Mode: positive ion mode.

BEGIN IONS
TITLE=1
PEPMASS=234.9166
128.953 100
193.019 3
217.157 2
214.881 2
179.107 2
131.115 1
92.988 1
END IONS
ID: Reads as inorganic or metal-containing ion. Estimated probability 0.65. Eluted at 31 s.

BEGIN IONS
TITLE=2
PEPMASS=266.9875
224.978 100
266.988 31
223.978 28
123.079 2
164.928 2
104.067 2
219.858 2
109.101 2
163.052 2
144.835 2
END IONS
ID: Reads as inorganic or metal-containing ion. Estimated probability 0.80. Eluted at 4 s.

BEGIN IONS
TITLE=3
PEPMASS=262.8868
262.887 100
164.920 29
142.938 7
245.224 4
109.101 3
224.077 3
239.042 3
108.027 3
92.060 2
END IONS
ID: Reads as inorganic or metal-containing ion. This scan alone may not settle the call. Estimated probability 0.78. Eluted at 21 s.

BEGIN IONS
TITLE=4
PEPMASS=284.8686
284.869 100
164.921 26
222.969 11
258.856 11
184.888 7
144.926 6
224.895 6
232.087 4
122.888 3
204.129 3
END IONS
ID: Reads as inorganic or metal-containing ion. Estimated probability 0.80. Eluted at 30 s.

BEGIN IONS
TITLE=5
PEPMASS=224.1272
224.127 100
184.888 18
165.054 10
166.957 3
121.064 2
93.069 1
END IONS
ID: Tentative composition C12H18NO3+. This spectrum alone may not be enough to confirm it. Eluted at 28 s.

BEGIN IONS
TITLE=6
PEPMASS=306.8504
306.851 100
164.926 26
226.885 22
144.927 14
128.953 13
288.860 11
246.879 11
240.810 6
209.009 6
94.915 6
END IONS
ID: Reads as inorganic or metal-containing ion. Estimated probability 0.80. Eluted at 33 s.

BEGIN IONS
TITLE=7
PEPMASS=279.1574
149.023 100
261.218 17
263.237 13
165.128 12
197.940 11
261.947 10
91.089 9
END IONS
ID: Ion C16H23O4+, likely [M+H]+ of C16H22O4; structure open. Likely class: Benzene and substituted derivatives. Estimated probability 0.90. Eluted at 12 s.
Peaks: 149.023 C8H5O3+; 165.128 C11H17O+
Chance of each structure for C16H22O4 [M+H]+: Diisobutyl phthalate, CC(C)COC(=O)c1ccccc1C(=O)OCC(C)C, p=19%; Octyl hydrogen phthalate, CCCCCCCCOC(=O)c1ccccc1C(=O)O, p=7%; Dibutyl phthalate, CCCCOC(=O)c1ccccc1C(=O)OCCCC, p=6%; not listed, p=68%

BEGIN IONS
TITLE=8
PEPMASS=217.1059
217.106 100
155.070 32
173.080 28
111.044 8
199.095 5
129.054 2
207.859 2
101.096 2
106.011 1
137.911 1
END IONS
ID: Tentative composition C10H17O5+. This spectrum alone may not be enough to confirm it. Estimated probability 0.62. Eluted at 26 s.
Peaks: 101.096 C6H13O+; 111.044 C6H7O2+; 129.054 C6H9O3+ (C4H8O2 lost); 155.070 C8H11O3+ (C2H6O2 lost); 173.080 C8H13O4+ (C2H4O lost); 199.095 C10H15O4+ (H2O lost); 217.106 C10H17O5+ (precursor)
Chance of each structure: bis(2-hydroxyethyl) hexanedioate, O=C(CCCCC(=O)OCCO)OCCO as [M+H-H2O]+, p=7%; Lactone G (AA-DEG), O=C1CCCCC(=O)OCCOCCO1 as [M+H]+, p=7%; 6-[2-(2-hydroxyethoxy)ethoxy]-6-oxohexanoic acid, O=C(O)CCCCC(=O)OCCOCCO as [M+H-H2O]+, p=5%; not listed, p=81%

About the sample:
Sample origin: Homo sapiens
Instrument: LTQ Orbitrap Velos
Preparation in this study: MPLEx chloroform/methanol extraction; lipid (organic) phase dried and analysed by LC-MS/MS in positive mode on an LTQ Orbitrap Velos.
Material: Calu-3 2B4 cells
Time: 3 hours
Method: lipidomics, positive mode
Treatment: MERS-CoV expressing RFP infection
Title: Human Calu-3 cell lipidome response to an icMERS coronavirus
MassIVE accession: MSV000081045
